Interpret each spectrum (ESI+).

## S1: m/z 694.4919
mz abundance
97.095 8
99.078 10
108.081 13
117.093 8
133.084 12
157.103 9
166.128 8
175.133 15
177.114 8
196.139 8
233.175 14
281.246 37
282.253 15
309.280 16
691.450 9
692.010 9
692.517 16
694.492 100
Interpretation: Small ions: 108.081 C7H10N+. No formula scored well. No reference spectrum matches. tR 6.6 min.

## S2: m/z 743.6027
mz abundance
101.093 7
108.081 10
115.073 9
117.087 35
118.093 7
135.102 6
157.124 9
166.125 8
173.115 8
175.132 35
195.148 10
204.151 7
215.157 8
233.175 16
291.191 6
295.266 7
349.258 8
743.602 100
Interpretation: Small ions: 108.081 C7H10N+. No formula scored well. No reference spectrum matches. tR 7.1 min.

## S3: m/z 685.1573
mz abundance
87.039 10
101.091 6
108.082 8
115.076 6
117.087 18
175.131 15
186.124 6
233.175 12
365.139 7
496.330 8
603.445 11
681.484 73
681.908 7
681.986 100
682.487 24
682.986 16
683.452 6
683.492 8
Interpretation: Small ions: 115.076 C6H11O2+, 108.082 C7H10N+. No formula scored well. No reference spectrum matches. tR 6.4 min.

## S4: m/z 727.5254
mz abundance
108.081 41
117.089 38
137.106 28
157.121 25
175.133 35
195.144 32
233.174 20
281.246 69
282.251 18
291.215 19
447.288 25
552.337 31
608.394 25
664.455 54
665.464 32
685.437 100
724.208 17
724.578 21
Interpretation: Best ion formula, uncertain: C41H76O8P+. Another ion of the same compound would help confirm this. Some main peaks are unassigned, so the spectrum may be mixed. tR 6.5 min.

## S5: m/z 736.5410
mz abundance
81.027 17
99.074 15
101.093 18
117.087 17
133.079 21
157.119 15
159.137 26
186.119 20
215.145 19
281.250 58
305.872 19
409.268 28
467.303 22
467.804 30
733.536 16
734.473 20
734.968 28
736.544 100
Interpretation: Best ion formula, uncertain: C44H75NNaO6+. Another ion of the same compound would help confirm this. tR 6.5 min.

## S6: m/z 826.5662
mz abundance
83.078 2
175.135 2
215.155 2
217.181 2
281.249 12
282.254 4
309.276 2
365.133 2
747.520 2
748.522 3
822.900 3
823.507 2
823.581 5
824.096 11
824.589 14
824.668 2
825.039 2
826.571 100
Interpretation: Losses from the precursor: C6H6 to 748.522. No formula scored well. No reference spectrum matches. tR 5.8 min.

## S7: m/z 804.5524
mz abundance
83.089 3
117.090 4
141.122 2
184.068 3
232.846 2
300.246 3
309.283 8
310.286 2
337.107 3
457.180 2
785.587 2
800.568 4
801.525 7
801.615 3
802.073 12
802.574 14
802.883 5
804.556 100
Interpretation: Best ion formula, uncertain: C46H79NO8P+. tR 5.6 min.

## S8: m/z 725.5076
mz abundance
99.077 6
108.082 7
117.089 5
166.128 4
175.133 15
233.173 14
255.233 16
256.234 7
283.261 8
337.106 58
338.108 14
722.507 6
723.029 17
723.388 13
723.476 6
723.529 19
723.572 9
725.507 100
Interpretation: Best ion formula, uncertain: C41H74O8P+. Another ion of the same compound would help confirm this. tR 5.9 min.

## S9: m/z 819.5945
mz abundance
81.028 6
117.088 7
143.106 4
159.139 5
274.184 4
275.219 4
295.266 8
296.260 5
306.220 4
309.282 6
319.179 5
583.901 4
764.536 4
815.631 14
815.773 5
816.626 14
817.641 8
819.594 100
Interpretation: Small ions: 159.139 C9H19O2+. No formula scored well. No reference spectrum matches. tR 6.9 min.

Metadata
Organism or sample type: Homo sapiens
Acquired on: maXis
Study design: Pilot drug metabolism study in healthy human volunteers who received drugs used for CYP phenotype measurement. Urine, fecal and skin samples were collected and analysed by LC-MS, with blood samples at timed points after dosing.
Sample: clinical group: healthy; material: skin
Dataset: DrugMetabolism
Keywords: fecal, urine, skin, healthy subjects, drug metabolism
